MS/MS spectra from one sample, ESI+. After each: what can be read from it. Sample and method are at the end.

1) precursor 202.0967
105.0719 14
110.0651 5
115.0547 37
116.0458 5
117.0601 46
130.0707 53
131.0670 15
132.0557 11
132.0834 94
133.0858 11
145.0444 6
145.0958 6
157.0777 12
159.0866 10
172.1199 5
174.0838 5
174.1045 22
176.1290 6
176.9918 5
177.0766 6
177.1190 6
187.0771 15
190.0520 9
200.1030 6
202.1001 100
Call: Composition C11H12N3O+; not identified further. A better scan would help confirm this. Some main peaks are unassigned, so the spectrum may be mixed. RT = 147 s

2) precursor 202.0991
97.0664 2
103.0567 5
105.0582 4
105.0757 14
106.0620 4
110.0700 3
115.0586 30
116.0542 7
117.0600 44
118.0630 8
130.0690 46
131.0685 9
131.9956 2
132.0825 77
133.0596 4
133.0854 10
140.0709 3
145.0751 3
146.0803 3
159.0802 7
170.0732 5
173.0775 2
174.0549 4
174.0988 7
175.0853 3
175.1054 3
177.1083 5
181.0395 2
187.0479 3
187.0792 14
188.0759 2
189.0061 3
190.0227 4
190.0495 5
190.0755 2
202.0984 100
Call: Best ion formula, uncertain: C11H12N3O+. A better scan would help confirm this. RT = 148 s

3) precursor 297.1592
96.0899 4
104.0610 3
108.0904 4
111.0451 3 C6H7O2+
136.0844 4
146.0908 4
148.0934 6
152.0511 4 C11H6N+
154.0500 3
158.0659 6
170.1001 5
172.1115 3 C12H14N+
173.1136 3
175.1212 5
176.1285 4
189.0461 3
196.1179 3
197.1170 3
202.0968 4
206.1021 6
208.1167 3
209.1105 3
210.0715 3
210.1277 24 C15H16N+ (C3H5NO2 lost)
212.0387 3
215.0657 3
224.1352 3
225.1423 25
226.1486 3
239.1435 3 C17H19O+ (CH2N2O lost)
251.1572 9 C17H19N2+ (CH2O2 lost)
253.1707 35 C17H21N2+ (CO2 lost)
254.1181 26 C16H16NO2+ (C2H5N lost)
254.1592 9
295.1603 4
297.1603 100 precursor
Call: Ion C18H21N2O2+, likely [M+H]+ of C18H20N2O2; structure open. RT = 132 s.
Ranked candidates for C18H20N2O2 [M+H]+: Cc1ccc(-c2c3c(nc(C)c2C(=O)O)CCN(C)C3)cc1: 0.34 | not listed: 0.66

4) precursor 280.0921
104.1089 21 C5H14NO+
105.1187 3
109.0858 3
112.0763 2
117.0715 2
134.1013 3
136.0516 2
147.0960 2
148.1160 7
150.0173 2
150.0550 3
154.0251 2
162.0502 5
164.0265 2
165.0007 2
166.0912 4
167.1166 2
168.0478 3
168.0762 3
169.9896 10
176.9823 3
177.0612 2
190.0728 3
191.1463 10
212.0716 2
217.1734 10
218.1801 3
220.1130 2
221.0187 100 C5H11NaO6P+ (C3H9N lost)
222.0191 3
223.0094 3
233.1267 2
234.1969 5
235.1380 2
235.1796 3
277.0578 2
Call: Tentatively Glycero-3-phosphocholine, C[N+](C)(C)CCOP(=O)([O-])OCC(O)CO (C8H20NO6P, [M+Na]+). RT = 16 s.
Ranked candidates for C8H20NO6P [M+Na]+: Glycero-3-phosphocholine, C[N+](C)(C)CCOP(=O)([O-])OCC(O)CO: 0.58 | not listed: 0.42

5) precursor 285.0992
103.0581 32
104.0590 4
107.0514 19
108.0496 6
114.0694 11
121.0695 4
124.1128 4
126.0731 4
131.0528 8
136.0863 4
137.0490 100
138.0452 4
138.0618 4
140.0764 5
147.0981 4
152.0818 4
159.1282 5
164.0756 5
170.0604 10 C11H8NO+
172.0759 4 C11H10NO+
184.0764 6 C12H10NO+
186.0920 18 C12H12NO+ (C2HN3O2 lost)
187.0933 5
208.1467 5
211.1456 6
213.1001 5
216.0626 4
228.1116 5
232.1085 5
237.1572 6
238.0885 4
238.1338 4
241.1393 9
256.1074 21
283.1624 7
285.0967 10 precursor
Call: Ion C14H13N4O3+, likely [M+H]+ of C14H12N4O3; structure open. A better scan would help confirm this. RT = 170 s

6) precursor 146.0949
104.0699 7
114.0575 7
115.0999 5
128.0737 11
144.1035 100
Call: No confident match or formula. RT = 20 s

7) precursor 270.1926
98.0659 17
99.0693 5
113.1069 9 C6H13N2+
121.0707 4
122.0642 3
136.0686 4
137.0472 10
138.0505 4
138.1313 13
148.1179 4
152.0602 5
153.0439 3
153.1446 5
154.1247 4
155.0891 5
166.1240 20 C10H16NO+
174.0874 4
175.0649 4
175.0892 4
178.1049 5
182.0834 4
183.1501 76 C10H19N2O+ (C2H5N3O lost)
184.1551 12
191.1198 5 C11H15N2O+ (CH9N3O lost)
192.1104 5
195.9778 4
196.1015 5
209.1179 4
211.1447 100 C11H19N2O2+ (CH5N3 lost)
212.1467 25
225.1162 4
225.1664 3
253.1570 10
268.1220 4
268.1388 5
270.1938 13 precursor
Call: [M+H]+ of C12H23N5O2; a weak lead is cyclo(L-Leu-Arg), CC(C)CC1NC(=O)C(CCCNC(=N)N)NC1=O or something close to it. Likely class: Carboxylic acids and derivatives. RT = 48 s.
Ranked candidates for C12H23N5O2 [M+H]+: cyclo(L-Leu-Arg), CC(C)CC1NC(=O)C(CCCNC(=N)N)NC1=O: 0.45 | CCC(C)C1NC(=O)C(CCCNC(=N)N)NC1=O (in silico): 0.08 | not listed: 0.47

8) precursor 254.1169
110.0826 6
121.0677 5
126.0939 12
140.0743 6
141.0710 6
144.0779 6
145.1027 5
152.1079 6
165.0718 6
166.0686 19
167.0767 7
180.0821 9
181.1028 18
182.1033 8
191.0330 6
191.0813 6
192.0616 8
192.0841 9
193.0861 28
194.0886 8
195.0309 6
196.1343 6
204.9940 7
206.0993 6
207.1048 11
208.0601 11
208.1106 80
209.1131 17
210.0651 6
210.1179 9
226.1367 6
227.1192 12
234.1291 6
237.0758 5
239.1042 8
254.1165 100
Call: Best ion formula, uncertain: C16H16NO2+. RT = 127 s

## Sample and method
Source given for the study: animalia
Instrument: maXis
Preparation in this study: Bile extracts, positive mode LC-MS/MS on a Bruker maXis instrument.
Method: positive mode LC-MS/MS, maXis
Material: bile
Data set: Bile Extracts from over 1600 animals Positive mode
